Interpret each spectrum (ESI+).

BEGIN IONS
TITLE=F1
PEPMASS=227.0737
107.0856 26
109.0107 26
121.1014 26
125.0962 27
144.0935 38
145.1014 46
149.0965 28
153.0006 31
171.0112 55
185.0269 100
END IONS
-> Likely formula C11H14O3S ([M+H]+, ion C11H15O3S+). Eluted at 7.9 min.
Assigned peaks: 185.0269 C8H9O3S+; 171.0112 C7H7O3S+; 153.0006 C7H5O2S+; 149.0965 C10H13O+; 145.1014 C11H13+; 144.0935 C11H12+•; 125.0962 C8H13O+; 121.1014 C9H13+; 109.0107 C6H5S+; 107.0856 C8H11+

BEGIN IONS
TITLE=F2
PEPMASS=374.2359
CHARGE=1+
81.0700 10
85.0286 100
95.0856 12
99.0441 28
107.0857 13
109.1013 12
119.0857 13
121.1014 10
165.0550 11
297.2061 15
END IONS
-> Ranked ion formulas (unconfirmed): C19H36NO4S+, score 0.80. If right, neutral C19H35NO4S, [M+H]+. If C19H36NO4S+: fragment formulas: 297.2061 C17H29O4+, 165.0550 C9H9O3+, 121.1014 C9H13+, 119.0857 C9H11+, 109.1013 C8H13+, 107.0857 C8H11+, 99.0441 C5H7O2+, 95.0856 C7H11+, 85.0286 C4H5O2+, 81.0700 C6H9+. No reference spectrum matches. Eluted at 7.9 min.

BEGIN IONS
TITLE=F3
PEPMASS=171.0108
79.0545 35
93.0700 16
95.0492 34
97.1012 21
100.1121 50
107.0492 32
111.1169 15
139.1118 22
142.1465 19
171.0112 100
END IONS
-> Ion formula probably C7H7O3S+. Much of the strong signal is not assigned to this ion. Eluted at 7.9 min.

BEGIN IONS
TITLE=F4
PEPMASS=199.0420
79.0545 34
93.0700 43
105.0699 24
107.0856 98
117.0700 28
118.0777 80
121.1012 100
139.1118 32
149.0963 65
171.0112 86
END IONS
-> Ion formula probably C9H11O3S+. May be an in-source fragment. Eluted at 7.9 min.
Assigned peaks: 171.0112 C7H7O3S+; 118.0777 C9H10+•; 117.0700 C9H9+; 107.0856 C8H11+; 105.0699 C8H9+; 93.0700 C7H9+; 79.0545 C6H7+

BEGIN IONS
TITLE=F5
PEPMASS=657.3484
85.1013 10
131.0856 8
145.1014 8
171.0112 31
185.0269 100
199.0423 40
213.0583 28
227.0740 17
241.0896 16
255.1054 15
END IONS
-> Ion formula probably C34H57O8S2+. Another ion of the same compound would help confirm this. Eluted at 8.0 min.
Assigned peaks: 255.1054 C13H19O3S+; 241.0896 C12H17O3S+; 227.0740 C11H15O3S+; 213.0583 C10H13O3S+; 199.0423 C9H11O3S+; 185.0269 C8H9O3S+; 171.0112 C7H7O3S+; 145.1014 C11H13+; 131.0856 C10H11+; 85.1013 C6H13+

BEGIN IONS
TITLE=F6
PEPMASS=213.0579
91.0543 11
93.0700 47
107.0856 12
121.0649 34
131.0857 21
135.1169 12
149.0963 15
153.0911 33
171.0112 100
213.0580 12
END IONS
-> Ion formula probably C10H13O3S+. Eluted at 8.0 min.
Assigned peaks: 213.0580 C10H13O3S+ (precursor); 171.0112 C7H7O3S+; 153.0911 C9H13O2+; 149.0963 C10H13O+; 131.0857 C10H11+; 121.0649 C8H9O+; 107.0856 C8H11+; 93.0700 C7H9+; 91.0543 C7H7+

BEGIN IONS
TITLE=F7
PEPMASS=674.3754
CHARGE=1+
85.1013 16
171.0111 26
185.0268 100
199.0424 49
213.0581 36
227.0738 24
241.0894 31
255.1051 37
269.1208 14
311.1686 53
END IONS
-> Ion formula probably C34H60NO8S2+. Another ion of the same compound would help confirm this. Eluted at 8.0 min.
Assigned peaks: 311.1686 C17H27O3S+; 269.1208 C14H21O3S+; 255.1051 C13H19O3S+; 241.0894 C12H17O3S+; 227.0738 C11H15O3S+; 213.0581 C10H13O3S+; 199.0424 C9H11O3S+; 185.0268 C8H9O3S+; 171.0111 C7H7O3S+; 85.1013 C6H13+

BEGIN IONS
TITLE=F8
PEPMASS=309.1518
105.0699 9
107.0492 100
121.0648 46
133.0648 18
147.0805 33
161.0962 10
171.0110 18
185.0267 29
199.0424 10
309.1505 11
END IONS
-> Ranked ion formulas (unconfirmed): C17H25O3S+, score 0.86. If C17H25O3S+: fragment formulas: 199.0424 C9H11O3S+, 185.0267 C8H9O3S+, 171.0110 C7H7O3S+, 161.0962 C11H13O+, 147.0805 C10H11O+, 133.0648 C9H9O+, 121.0648 C8H9O+, 107.0492 C7H7O+, 105.0699 C8H9+. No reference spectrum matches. Eluted at 8.0 min.

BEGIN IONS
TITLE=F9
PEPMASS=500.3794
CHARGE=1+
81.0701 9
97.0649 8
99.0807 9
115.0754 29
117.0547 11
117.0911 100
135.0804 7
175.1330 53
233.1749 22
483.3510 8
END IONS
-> [M+NH4]+ of C24H50O9, probably PPG (8), CC(O)COC(C)COC(C)COC(C)COC(C)COC(C)COC(C)COC(C)CO. Likely class: Organooxygen compounds. Eluted at 8.0 min.
Assigned peaks: 233.1749 C12H25O4+; 175.1330 C9H19O3+; 135.0804 C9H11O+; 117.0911 C6H13O2+; 117.0547 C5H9O3+; 115.0754 C6H11O2+; 99.0807 C6H11O+; 97.0649 C6H9O+; 81.0701 C6H9+
Candidates for C24H50O9 [M+NH4]+, with the chance of each: PPG (8), CC(O)COC(C)COC(C)COC(C)COC(C)COC(C)COC(C)COC(C)CO, p=70%; OCCCOCCCOCCCOCCCOCCCOCCCOCCCOCCCO, p=5%; CC(O)COC(C)COC(C)COC(C)COCC(C)OCC(C)OCC(C)OCC(C)O, p=4%; other, p=21%

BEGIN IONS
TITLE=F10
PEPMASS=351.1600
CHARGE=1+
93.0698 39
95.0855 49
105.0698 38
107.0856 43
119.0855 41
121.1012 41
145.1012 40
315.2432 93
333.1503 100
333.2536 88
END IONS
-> Ion formula probably C17H28NaO4S+. Another ion of the same compound would help confirm this. Eluted at 8.0 min.
Assigned peaks: 333.1503 C17H26NaO3S+; 145.1012 C11H13+; 121.1012 C9H13+; 119.0855 C9H11+; 107.0856 C8H11+; 105.0698 C8H9+; 95.0855 C7H11+; 93.0698 C7H9+

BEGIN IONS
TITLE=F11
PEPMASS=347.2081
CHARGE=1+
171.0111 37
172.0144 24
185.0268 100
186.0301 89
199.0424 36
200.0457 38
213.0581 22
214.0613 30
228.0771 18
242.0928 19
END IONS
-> No confident formula. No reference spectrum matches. Eluted at 8.0 min.

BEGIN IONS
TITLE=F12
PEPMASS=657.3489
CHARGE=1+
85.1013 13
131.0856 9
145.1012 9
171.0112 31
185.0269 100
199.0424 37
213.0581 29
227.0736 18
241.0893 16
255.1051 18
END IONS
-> Ion formula probably C34H57O8S2+. Another ion of the same compound would help confirm this. Eluted at 8.1 min.
Assigned peaks: 255.1051 C13H19O3S+; 241.0893 C12H17O3S+; 227.0736 C11H15O3S+; 213.0581 C10H13O3S+; 199.0424 C9H11O3S+; 185.0269 C8H9O3S+; 171.0112 C7H7O3S+; 145.1012 C11H13+; 131.0856 C10H11+; 85.1013 C6H13+

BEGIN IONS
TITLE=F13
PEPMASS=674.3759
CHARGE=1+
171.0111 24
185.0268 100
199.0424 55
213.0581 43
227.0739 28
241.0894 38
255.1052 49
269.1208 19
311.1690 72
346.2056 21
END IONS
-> Ion formula probably C34H60NO8S2+. Another ion of the same compound would help confirm this. Eluted at 8.1 min.
Assigned peaks: 346.2056 C17H32NO4S+; 269.1208 C14H21O3S+; 255.1052 C13H19O3S+; 241.0894 C12H17O3S+; 227.0739 C11H15O3S+; 213.0581 C10H13O3S+; 199.0424 C9H11O3S+; 185.0268 C8H9O3S+; 171.0111 C7H7O3S+

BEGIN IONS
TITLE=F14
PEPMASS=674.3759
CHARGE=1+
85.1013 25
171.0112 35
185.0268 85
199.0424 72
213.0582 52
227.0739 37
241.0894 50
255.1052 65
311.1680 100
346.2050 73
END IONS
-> Ion formula probably C34H60NO8S2+. Another ion of the same compound would help confirm this. Eluted at 8.2 min.
Assigned peaks: 346.2050 C17H32NO4S+; 311.1680 C17H27O3S+; 255.1052 C13H19O3S+; 241.0894 C12H17O3S+; 227.0739 C11H15O3S+; 213.0582 C10H13O3S+; 199.0424 C9H11O3S+; 185.0268 C8H9O3S+; 171.0112 C7H7O3S+; 85.1013 C6H13+

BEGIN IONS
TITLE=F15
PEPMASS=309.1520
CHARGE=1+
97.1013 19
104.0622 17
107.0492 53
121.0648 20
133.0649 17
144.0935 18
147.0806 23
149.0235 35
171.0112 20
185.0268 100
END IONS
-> Ranked ion formulas (unconfirmed): C17H25O3S+, score 0.89. If C17H25O3S+: peaks explained: 185.0268 C8H9O3S+, 171.0112 C7H7O3S+, 149.0235 C8H5O3+, 147.0806 C10H11O+, 133.0649 C9H9O+, 121.0648 C8H9O+, 107.0492 C7H7O+, 97.1013 C7H13+. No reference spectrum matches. Eluted at 8.2 min.

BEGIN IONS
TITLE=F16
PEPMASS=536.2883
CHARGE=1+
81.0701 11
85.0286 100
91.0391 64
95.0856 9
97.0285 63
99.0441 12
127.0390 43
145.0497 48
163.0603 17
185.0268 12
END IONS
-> Low-mass fragments fit 163.0603 C6H11O5+, 145.0497 C6H9O4+, 127.0390 C6H7O3+, 99.0441 C5H7O2+, 97.0285 C5H5O2+, 95.0856 C7H11+, 91.0391 C3H7O3+, 85.0286 C4H5O2+, 81.0701 C6H9+. Commonly read as 163.0603 (hexose oxonium), though other structures fit. Ranked ion formulas (unconfirmed): C25H46NO9S+, score 0.19. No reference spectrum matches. Eluted at 8.2 min.

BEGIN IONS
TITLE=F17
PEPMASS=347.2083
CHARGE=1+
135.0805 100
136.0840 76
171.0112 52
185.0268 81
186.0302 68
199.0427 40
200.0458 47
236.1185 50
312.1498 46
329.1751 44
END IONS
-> Ion formula probably C17H32NO4S+. What was isolated is the M+1 isotope of that ion. Eluted at 8.2 min.

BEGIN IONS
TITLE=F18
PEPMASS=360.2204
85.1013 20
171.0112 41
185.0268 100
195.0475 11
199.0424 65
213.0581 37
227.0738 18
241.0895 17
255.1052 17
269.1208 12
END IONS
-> Likely formula C18H30O4S ([M+NH4]+, ion C18H34NO4S+). Eluted at 8.3 min.
Assigned peaks: 195.0475 C10H11O2S+; 185.0268 C8H9O3S+; 171.0112 C7H7O3S+; 85.1013 C6H13+

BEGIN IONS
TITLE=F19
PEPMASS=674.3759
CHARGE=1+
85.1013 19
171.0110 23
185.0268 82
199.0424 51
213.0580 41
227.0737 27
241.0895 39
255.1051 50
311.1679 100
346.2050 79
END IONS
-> Ion formula probably C34H60NO8S2+. Another ion of the same compound would help confirm this. Eluted at 8.3 min.
Assigned peaks: 346.2050 C17H32NO4S+; 311.1679 C17H27O3S+; 255.1051 C13H19O3S+; 241.0895 C12H17O3S+; 227.0737 C11H15O3S+; 213.0580 C10H13O3S+; 199.0424 C9H11O3S+; 185.0268 C8H9O3S+; 171.0110 C7H7O3S+; 85.1013 C6H13+

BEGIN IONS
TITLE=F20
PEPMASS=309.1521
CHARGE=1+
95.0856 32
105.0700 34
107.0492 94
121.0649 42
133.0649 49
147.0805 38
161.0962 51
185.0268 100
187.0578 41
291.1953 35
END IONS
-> Ranked ion formulas (unconfirmed): C17H25O3S+, score 0.54. If C17H25O3S+: main product ions: 185.0268 C8H9O3S+, 161.0962 C11H13O+, 147.0805 C10H11O+, 133.0649 C9H9O+, 121.0649 C8H9O+, 107.0492 C7H7O+, 105.0700 C8H9+, 95.0856 C7H11+. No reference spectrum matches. Eluted at 8.3 min.

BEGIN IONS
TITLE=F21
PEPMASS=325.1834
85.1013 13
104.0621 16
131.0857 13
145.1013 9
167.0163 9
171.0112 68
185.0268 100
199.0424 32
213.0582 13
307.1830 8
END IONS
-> Ion formula probably C18H29O3S+. Eluted at 8.3 min.
Assigned peaks: 213.0582 C10H13O3S+; 199.0424 C9H11O3S+; 185.0268 C8H9O3S+; 171.0112 C7H7O3S+; 167.0163 C8H7O2S+; 145.1013 C11H13+; 131.0857 C10H11+; 104.0621 C8H8+•; 85.1013 C6H13+

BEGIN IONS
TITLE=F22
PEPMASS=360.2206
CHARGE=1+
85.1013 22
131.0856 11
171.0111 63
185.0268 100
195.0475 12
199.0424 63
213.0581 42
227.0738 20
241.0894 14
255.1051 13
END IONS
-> Likely formula C18H30O4S ([M+NH4]+, ion C18H34NO4S+). Eluted at 8.4 min.
Assigned peaks: 195.0475 C10H11O2S+; 185.0268 C8H9O3S+; 171.0111 C7H7O3S+; 131.0856 C10H11+; 85.1013 C6H13+

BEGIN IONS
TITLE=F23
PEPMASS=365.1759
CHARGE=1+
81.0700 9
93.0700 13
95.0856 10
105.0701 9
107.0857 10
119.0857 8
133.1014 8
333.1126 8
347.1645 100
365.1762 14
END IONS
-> Mass differences fit H2O to 347.1645. Ranked ion formulas (unconfirmed): C23H25O4+, score 0.80. If C23H25O4+: fragment formulas: 347.1645 C23H23O3+, 133.1014 C10H13+, 119.0857 C9H11+, 107.0857 C8H11+, 105.0701 C8H9+, 95.0856 C7H11+, 93.0700 C7H9+, 81.0700 C6H9+. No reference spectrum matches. Eluted at 8.4 min.

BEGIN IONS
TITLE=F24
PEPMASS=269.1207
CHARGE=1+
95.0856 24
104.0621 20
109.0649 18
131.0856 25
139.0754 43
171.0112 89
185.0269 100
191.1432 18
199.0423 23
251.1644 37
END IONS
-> Low-mass fragments fit 139.0754 C8H11O2+, 131.0856 C10H11+, 109.0649 C7H9O+, 95.0856 C7H11+. Ranked ion formulas (unconfirmed): C14H21O3S+, score 0.39. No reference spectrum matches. Eluted at 8.4 min.

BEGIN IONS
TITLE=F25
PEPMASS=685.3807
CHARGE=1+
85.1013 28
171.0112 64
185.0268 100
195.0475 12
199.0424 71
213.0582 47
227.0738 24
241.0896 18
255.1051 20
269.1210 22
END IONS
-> Ion formula probably C36H61O8S2+. Another ion of the same compound would help confirm this. Eluted at 8.4 min.
Assigned peaks: 269.1210 C14H21O3S+; 255.1051 C13H19O3S+; 241.0896 C12H17O3S+; 227.0738 C11H15O3S+; 213.0582 C10H13O3S+; 199.0424 C9H11O3S+; 195.0475 C10H11O2S+; 185.0268 C8H9O3S+; 171.0112 C7H7O3S+; 85.1013 C6H13+

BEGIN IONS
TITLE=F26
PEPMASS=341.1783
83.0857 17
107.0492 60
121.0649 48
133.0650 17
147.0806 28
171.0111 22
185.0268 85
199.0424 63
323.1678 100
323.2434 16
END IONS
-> Ion formula probably C18H29O4S+. Eluted at 8.5 min.
Assigned peaks: 323.1678 C18H27O3S+; 199.0424 C9H11O3S+; 185.0268 C8H9O3S+; 171.0111 C7H7O3S+; 147.0806 C10H11O+; 133.0650 C9H9O+; 121.0649 C8H9O+; 107.0492 C7H7O+; 83.0857 C6H11+

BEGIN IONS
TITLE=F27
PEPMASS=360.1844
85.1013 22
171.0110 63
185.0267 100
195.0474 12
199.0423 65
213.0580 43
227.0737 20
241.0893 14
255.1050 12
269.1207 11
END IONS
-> Ion formula probably C17H30NO5S+. Eluted at 8.5 min.
Assigned peaks: 269.1207 C14H21O3S+; 255.1050 C13H19O3S+; 241.0893 C12H17O3S+; 227.0737 C11H15O3S+; 213.0580 C10H13O3S+; 199.0423 C9H11O3S+; 195.0474 C10H11O2S+; 185.0267 C8H9O3S+; 171.0110 C7H7O3S+; 85.1013 C6H13+

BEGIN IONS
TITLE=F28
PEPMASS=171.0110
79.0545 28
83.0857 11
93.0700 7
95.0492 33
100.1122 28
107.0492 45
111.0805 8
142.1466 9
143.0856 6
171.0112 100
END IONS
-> Ion formula probably C7H7O3S+. May be an in-source fragment. Eluted at 8.5 min.
Assigned peaks: 171.0112 C7H7O3S+ (precursor); 107.0492 C7H7O+; 95.0492 C6H7O+; 79.0545 C6H7+

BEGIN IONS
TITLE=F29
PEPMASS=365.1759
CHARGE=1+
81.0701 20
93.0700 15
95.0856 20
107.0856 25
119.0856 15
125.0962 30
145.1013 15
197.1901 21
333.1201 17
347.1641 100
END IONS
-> Ranked ion formulas (unconfirmed): C23H25O4+, score 0.74. If C23H25O4+: fragment formulas: 347.1641 C23H23O3+, 145.1013 C11H13+, 125.0962 C8H13O+, 119.0856 C9H11+, 107.0856 C8H11+, 95.0856 C7H11+, 93.0700 C7H9+, 81.0701 C6H9+. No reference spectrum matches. Eluted at 8.5 min.

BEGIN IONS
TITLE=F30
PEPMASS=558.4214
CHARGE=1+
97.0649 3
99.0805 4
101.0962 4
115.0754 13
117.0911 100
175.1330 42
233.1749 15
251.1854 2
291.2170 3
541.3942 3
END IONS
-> [M+NH4]+ of C27H56O10; best candidate, uncertain: PPG (9), CC(O)COC(C)COC(C)COC(C)COC(C)COC(C)COC(C)COC(C)COC(C)CO. Likely class: Organooxygen compounds. Eluted at 8.5 min.
Assigned peaks: 233.1749 C12H25O4+; 175.1330 C9H19O3+; 117.0911 C6H13O2+; 115.0754 C6H11O2+; 99.0805 C6H11O+
Candidates for C27H56O10 [M+NH4]+, with the chance of each: PPG (9), CC(O)COC(C)COC(C)COC(C)COC(C)COC(C)COC(C)COC(C)COC(C)CO, p=67%; other, p=33%

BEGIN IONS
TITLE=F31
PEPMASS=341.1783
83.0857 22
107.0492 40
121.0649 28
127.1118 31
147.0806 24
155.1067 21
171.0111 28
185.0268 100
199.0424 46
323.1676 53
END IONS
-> Ion formula probably C18H29O4S+. Eluted at 8.6 min.
Assigned peaks: 323.1676 C18H27O3S+; 199.0424 C9H11O3S+; 185.0268 C8H9O3S+; 171.0111 C7H7O3S+; 155.1067 C9H15O2+; 147.0806 C10H11O+; 127.1118 C8H15O+; 121.0649 C8H9O+; 107.0492 C7H7O+; 83.0857 C6H11+

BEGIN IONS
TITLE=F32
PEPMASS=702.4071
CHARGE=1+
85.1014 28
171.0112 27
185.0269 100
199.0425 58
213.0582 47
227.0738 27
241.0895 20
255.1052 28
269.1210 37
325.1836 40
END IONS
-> Likely formula C18H30O4S ([2M+NH4]+, ion C36H64NO8S2+). Another ion of the same compound would help confirm this. Eluted at 8.6 min.
Assigned peaks: 325.1836 C18H29O3S+; 269.1210 C14H21O3S+; 255.1052 C13H19O3S+; 241.0895 C12H17O3S+; 227.0738 C11H15O3S+; 213.0582 C10H13O3S+; 199.0425 C9H11O3S+; 185.0269 C8H9O3S+; 171.0112 C7H7O3S+; 85.1014 C6H13+

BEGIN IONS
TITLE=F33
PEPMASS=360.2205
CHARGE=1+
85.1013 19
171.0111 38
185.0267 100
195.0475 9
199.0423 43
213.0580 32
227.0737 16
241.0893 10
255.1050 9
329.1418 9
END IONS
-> Likely formula C18H30O4S ([M+NH4]+, ion C18H34NO4S+). Eluted at 8.6 min.
Assigned peaks: 195.0475 C10H11O2S+; 185.0267 C8H9O3S+; 171.0111 C7H7O3S+; 85.1013 C6H13+

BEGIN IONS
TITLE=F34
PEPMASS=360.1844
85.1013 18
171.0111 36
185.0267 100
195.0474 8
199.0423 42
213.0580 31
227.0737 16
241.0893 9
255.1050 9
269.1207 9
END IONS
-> Ion formula probably C17H30NO5S+. Eluted at 8.6 min.
Assigned peaks: 269.1207 C14H21O3S+; 255.1050 C13H19O3S+; 241.0893 C12H17O3S+; 227.0737 C11H15O3S+; 213.0580 C10H13O3S+; 199.0423 C9H11O3S+; 195.0474 C10H11O2S+; 185.0267 C8H9O3S+; 171.0111 C7H7O3S+; 85.1013 C6H13+

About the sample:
Source given for the study: environmental samples
MS platform: Q Exactive
Study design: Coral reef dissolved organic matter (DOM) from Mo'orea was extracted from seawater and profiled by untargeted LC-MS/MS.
Setting: coral reef, Mo'orea
Method: Q Exactive LC-MS/MS, PPL extract
Material: seawater DOM (PPL extract)
Study: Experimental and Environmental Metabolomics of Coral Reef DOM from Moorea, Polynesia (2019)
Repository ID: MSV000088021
